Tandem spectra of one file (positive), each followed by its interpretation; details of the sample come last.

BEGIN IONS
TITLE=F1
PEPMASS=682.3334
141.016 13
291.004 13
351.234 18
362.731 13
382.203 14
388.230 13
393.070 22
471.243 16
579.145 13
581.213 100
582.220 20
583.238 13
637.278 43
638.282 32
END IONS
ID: No confident match or formula. Elutes at 11.7 min.

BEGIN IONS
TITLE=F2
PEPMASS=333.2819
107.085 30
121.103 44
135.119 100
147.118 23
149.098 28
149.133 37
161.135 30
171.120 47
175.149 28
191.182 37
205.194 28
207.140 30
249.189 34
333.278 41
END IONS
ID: Small ions: 149.133 C11H17+, 107.085 C8H11+. Elutes at 11.6 min.

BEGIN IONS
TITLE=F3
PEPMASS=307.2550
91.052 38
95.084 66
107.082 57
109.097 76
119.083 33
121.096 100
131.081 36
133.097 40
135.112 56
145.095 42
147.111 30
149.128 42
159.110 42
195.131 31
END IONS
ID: Small ions: 147.111 C6H15N2O2+. Elutes at 11.2 min.

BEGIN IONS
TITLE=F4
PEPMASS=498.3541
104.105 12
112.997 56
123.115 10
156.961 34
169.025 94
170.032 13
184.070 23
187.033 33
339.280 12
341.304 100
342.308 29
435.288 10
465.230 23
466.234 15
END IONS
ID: Small ions: 104.105 C5H14NO+. Elutes at 11.1 min.

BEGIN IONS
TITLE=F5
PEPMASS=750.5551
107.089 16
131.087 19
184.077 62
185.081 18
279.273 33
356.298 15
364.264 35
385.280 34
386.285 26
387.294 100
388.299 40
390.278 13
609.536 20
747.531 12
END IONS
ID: Mass differences fit C2H8NO4P to 609.536. Elutes at 13.2 min.

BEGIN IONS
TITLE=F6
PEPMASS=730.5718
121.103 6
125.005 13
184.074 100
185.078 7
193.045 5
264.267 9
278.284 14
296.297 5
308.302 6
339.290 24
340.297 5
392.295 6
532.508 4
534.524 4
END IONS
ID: Tentative composition C41H81NO7P+. Class: Glycerophospholipids. Elutes at 12.8 min.

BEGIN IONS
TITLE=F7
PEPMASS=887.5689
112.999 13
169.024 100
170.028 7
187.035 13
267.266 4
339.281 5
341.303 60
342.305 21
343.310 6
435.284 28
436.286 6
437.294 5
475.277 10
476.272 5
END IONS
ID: Tentatively the lipid PI 38:4 (C47H83O13P, [M+H]+). This scan alone may not settle the call. Elutes at 11.0 min.

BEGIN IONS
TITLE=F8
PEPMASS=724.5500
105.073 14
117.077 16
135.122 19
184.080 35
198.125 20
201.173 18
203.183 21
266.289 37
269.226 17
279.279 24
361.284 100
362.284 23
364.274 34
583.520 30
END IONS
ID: No confident match or formula. Elutes at 13.2 min.

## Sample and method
Source: Homo sapiens
MS platform: maXis
Method: aqueous extract, maXis
Material: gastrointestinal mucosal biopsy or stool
Study: Human dataset
Keywords: Human, Gastrointestinal tract
